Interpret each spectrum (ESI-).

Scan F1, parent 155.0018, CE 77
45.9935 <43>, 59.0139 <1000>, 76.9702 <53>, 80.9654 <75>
Tentative composition C3H7O5S-. This scan alone may not settle the call. (p = 0.75). Observed at 1.3 min.
Assigned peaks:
- 80.9654 HO3S- loss of C3H6O2
- 76.9702 CHO2S- loss of C2H6O3
- 59.0139 C2H3O2- loss of CH4O3S

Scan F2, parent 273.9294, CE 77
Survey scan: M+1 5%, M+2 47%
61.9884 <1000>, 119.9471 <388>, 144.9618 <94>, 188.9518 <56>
Reads as inorganic or metal-containing ion. (p = 0.80). Observed at 1.3 min.

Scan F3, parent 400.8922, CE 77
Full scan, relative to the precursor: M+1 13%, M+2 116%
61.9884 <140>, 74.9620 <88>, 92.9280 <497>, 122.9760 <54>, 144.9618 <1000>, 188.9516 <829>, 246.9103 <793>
Reads as inorganic or metal-containing ion. (p = 0.80). Observed at 1.3 min.

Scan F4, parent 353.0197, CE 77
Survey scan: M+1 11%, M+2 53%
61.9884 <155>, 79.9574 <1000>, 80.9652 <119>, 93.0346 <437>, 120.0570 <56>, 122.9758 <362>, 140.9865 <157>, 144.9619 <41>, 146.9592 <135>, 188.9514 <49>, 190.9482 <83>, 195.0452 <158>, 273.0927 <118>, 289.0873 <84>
By mass alone: 120.0570 C6H6N3-, 93.0346 C6H5O-. Often a marker: 93.0346 (phenolate); isomers are possible. Tentative formulas, best first: C12H9N4O7S- (score 0.38, explains 54%). Observed at 1.3 min.

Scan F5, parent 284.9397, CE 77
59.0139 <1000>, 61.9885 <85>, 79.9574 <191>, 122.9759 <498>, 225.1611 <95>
Reads as inorganic or metal-containing ion. This scan alone may not settle the call. (p = 0.78). Observed at 1.3 min.

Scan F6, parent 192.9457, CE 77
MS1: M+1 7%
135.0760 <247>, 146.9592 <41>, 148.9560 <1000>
Reads as inorganic or metal-containing ion. (p = 0.80). Observed at 1.4 min.

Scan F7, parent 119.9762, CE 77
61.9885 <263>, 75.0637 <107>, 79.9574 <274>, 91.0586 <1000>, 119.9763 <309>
Tentative composition C2H2NO3S-. The spectrum may be mixed. Observed at 1.4 min.

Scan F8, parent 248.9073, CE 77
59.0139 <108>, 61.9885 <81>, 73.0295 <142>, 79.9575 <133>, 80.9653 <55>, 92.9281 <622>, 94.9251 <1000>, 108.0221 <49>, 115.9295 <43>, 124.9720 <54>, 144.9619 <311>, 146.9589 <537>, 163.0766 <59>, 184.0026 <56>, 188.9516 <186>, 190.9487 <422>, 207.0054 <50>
Reads as inorganic or metal-containing ion. (p = 0.80). Observed at 1.4 min.

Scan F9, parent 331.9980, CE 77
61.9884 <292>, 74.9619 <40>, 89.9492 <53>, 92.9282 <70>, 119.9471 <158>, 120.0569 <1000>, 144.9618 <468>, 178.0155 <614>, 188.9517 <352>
Reads as metal adduct ion. (p = 0.51). Observed at 1.4 min.

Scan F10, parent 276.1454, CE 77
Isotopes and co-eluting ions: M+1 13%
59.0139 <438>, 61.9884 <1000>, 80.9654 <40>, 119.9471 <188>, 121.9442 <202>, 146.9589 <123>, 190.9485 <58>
By mass alone: 59.0139 C2H3O2-. Tentative formulas, best first: C12H22NO6- (score 0.72, explains 46%). Observed at 1.4 min.

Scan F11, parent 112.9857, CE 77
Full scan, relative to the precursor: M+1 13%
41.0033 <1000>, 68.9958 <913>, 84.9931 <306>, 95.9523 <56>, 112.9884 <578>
Precursor loses CO2 to 68.9958. By mass alone: 41.0033 C2HO-. Observed at 1.4 min.

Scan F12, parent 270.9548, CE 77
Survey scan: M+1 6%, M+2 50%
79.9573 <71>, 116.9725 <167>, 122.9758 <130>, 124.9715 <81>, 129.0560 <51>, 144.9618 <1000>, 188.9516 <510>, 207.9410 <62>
Reads as inorganic or metal-containing ion. (p = 0.80). Observed at 1.4 min.

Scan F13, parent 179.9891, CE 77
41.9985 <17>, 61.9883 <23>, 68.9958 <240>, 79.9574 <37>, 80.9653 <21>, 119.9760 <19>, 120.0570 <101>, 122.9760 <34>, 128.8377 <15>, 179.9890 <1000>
[M-H]- of C3HF6NO; best candidate, uncertain: N-(1,1,1,3,3,3-hexafluoropropan-2-ylidene)hydroxylamine, ON=C(C(F)(F)F)C(F)(F)F. This scan alone may not settle the call. (p = 0.68). Observed at 1.4 min.
Assigned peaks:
- 179.9890 precursor
- 68.9958 CF3-
- 41.9985 CNO-
Candidates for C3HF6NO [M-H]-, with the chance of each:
- 68% N-(1,1,1,3,3,3-hexafluoropropan-2-ylidene)hydroxylamine, ON=C(C(F)(F)F)C(F)(F)F
- 32% something else

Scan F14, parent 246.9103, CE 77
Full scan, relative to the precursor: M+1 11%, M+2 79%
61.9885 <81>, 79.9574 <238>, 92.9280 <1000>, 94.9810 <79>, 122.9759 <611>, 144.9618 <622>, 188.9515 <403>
Reads as inorganic or metal-containing ion. (p = 0.80). Observed at 1.4 min.

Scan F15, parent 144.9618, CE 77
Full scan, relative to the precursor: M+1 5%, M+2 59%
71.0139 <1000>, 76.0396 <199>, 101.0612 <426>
The ion is C6H3Cl2-. Possibly formed in the source. Some main peaks are unassigned, so the spectrum may be mixed. Observed at 1.4 min.

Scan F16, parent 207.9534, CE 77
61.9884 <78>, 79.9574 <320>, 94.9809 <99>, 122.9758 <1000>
Reads as inorganic or metal-containing ion. (p = 0.80). Observed at 1.4 min.

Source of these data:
Organism: Mus musculus
MS platform: Thermo orbitrap exploris 240
Sample: time: 24 h; material: differentiated brown adipocytes; treatment: 13C-labelled BCAA (Leu, Ile, Val) tracer; genotype: control (empty vector); Cell; chromatography: HILIC; ACQUITY UPLC BEH Amide (100 × 2.1mm, 1.7um)
Dataset: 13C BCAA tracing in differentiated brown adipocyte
